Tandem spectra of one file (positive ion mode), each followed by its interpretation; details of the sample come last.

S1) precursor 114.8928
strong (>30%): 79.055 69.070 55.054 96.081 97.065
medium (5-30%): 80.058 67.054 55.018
Unassigned. The spectrum may be mixed. Observed at 750 s. CE 35.

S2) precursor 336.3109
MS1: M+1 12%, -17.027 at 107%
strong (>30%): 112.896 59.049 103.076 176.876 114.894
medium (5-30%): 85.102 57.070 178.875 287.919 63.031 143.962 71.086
Best ion formula, uncertain: C18H42NO4+. Much of the strong signal is not assigned to this ion. Observed at 750 s. CE 35.

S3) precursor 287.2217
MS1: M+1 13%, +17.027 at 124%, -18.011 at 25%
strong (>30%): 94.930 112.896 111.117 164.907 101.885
Best ion formula, uncertain: C16H31O4+. This scan alone may not settle the call. Much of the strong signal is not assigned to this ion. Observed at 750 s. CE 35.

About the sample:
Source: Vibrio cholerae
Mass spectrometer: Thermo Fusion Orbitrap
Study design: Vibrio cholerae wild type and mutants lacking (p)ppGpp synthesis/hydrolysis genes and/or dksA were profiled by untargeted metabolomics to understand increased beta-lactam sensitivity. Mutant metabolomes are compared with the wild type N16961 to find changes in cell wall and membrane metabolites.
Material: bacterial cells
Method: hilic pos
Strain: N16961 background
This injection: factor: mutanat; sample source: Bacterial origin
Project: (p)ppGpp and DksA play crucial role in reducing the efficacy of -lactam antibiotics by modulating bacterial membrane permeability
